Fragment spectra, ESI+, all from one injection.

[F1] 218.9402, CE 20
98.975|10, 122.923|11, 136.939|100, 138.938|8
Reads as inorganic or metal-containing ion. This scan alone may not settle the call. (p = 0.73). Eluted at 1111 s.

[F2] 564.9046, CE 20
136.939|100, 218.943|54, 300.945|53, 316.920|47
Reads as inorganic or metal-containing ion. This scan alone may not settle the call. (p = 0.70). Eluted at 1111 s.

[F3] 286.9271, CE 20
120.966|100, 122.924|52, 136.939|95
Reads as inorganic or metal-containing ion. (p = 0.80). Eluted at 1111 s.

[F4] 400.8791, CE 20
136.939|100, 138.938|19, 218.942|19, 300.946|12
Reads as inorganic or metal-containing ion. (p = 0.80). Eluted at 1111 s.

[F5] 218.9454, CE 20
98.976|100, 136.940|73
Reads as inorganic or metal-containing ion. (p = 0.80). Eluted at 1129 s.

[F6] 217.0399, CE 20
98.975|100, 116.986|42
Reads as inorganic or metal-containing ion. This scan alone may not settle the call. (p = 0.74). Eluted at 1473 s.

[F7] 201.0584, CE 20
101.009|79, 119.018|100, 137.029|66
Probably not a sample metabolite as such: magnesium adduct ion, MgC7H13O5+. (p = 0.70). Eluted at 1542 s.

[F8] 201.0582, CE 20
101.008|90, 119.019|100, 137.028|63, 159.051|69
Probably not a sample metabolite as such: magnesium adduct ion, MgC7H13O5+. (p = 0.70). Eluted at 1610 s.

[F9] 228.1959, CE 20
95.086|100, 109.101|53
Main product ions: 109.101 C8H13+, 95.086 C7H11+. Composition C13H26NO2+; not identified further. (p = 1.00). Eluted at 1638 s.

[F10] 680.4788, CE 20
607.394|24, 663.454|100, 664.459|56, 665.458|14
Best ion formula, uncertain: C42H67NO4P+. The call may need more than this one scan. (p = 0.60). Eluted at 1647 s.
Possible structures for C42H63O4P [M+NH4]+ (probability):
  34% Tris(2,4-di-tert-butylphenyl)phosphate, CC(C)(C)c1ccc(OP(=O)(Oc2ccc(C(C)(C)C)cc2C(C)(C)C)Oc2ccc(C(C)(C)C)cc2C(C)(C)C)c(C(C)(C)C)c1
  66% not listed

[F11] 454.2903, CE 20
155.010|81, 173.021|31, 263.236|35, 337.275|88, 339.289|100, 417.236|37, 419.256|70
Fragments: 419.256 C21H40O6P+, 263.236 C18H31O+, 155.010 C3H8O5P+. Best ion formula, uncertain: C21H45NO7P+. (p = 0.75). Eluted at 1648 s.

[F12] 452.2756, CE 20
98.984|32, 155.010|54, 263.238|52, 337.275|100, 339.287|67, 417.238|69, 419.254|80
Main product ions: 417.238 C21H38O6P+, 263.238 C18H31O+, 155.010 C3H8O5P+. Best ion formula, uncertain: C21H43NO7P+. (p = 0.65). Eluted at 1649 s.

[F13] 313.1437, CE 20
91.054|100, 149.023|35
Fragment formulas: 149.023 C8H5O3+, 91.054 C7H7+. Benzyl butyl phthalate, CCCCOC(=O)c1ccccc1C(=O)OCc1ccccc1 or a close isomer (C19H20O4, [M+H]+). (p = 0.96). Eluted at 1650 s.
Possible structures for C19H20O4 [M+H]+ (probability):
  47% Benzyl butyl phthalate, CCCCOC(=O)c1ccccc1C(=O)OCc1ccccc1
  53% not listed

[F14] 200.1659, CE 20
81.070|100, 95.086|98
Composition C11H22NO2+; not identified further. This scan alone may not settle the call. (p = 0.94). Eluted at 1663 s.

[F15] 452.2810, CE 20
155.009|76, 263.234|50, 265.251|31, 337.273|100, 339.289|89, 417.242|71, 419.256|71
Fragments: 417.242 C21H38O6P+, 265.251 C18H33O+, 263.234 C18H31O+, 155.009 C3H8O5P+. Best ion formula, uncertain: C21H43NO7P+. (p = 0.65). Eluted at 1666 s.

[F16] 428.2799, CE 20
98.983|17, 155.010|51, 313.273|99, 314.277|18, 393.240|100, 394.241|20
Assigned ions: 393.240 C19H38O6P+, 155.010 C3H8O5P+. Probably LPA 16:0, C19H39O7P, as [M+NH4]+. (p = 0.76). Eluted at 1676 s.

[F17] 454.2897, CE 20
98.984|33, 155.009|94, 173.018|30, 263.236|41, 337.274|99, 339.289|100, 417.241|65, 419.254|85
Main product ions: 419.254 C21H40O6P+, 155.009 C3H8O5P+. Composition C21H45NO7P+; not identified further. (p = 0.90). Eluted at 1691 s.

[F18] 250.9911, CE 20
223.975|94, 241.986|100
Reads as inorganic or metal-containing ion. (p = 0.80). Eluted at 1698 s.

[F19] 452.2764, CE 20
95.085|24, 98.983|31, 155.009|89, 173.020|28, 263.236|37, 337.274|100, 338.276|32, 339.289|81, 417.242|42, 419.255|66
Fragment formulas: 417.242 C21H38O6P+, 155.009 C3H8O5P+. Best ion formula, uncertain: C21H43NO7P+. (p = 0.65). Eluted at 1702 s.

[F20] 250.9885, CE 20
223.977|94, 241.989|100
Reads as inorganic or metal-containing ion. (p = 0.80). Eluted at 1710 s.

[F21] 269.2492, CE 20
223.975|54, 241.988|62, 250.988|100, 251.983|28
Reads as inorganic or metal-containing ion. This scan alone may not settle the call. (p = 0.78). Eluted at 1716 s.

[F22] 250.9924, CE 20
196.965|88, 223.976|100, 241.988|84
Reads as inorganic or metal-containing ion. This scan alone may not settle the call. (p = 0.77). Eluted at 1717 s.

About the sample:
Organism: Homo sapiens
MS platform: Bruker Impact II QqTOF
Preparation in this study: Serum extracted with methanol and methyl tert-butyl ether, polar phase reconstituted in acetonitrile/water; HILIC (SeQuant ZIC-pHILIC) LC-MS/MS on Bruker Impact II QqTOF, data-dependent acquisition, positive mode.
Run details: method: HILIC; SeQuant ZIC-pHILIC Column; Bruker Impact II QqTOF; clinical group: decompensated NAFLD-related cirrhosis; material: serum; chromatography: HILIC; SeQuant ZIC-pHILIC Column
Title: Cirrhosis-related metabolomics study
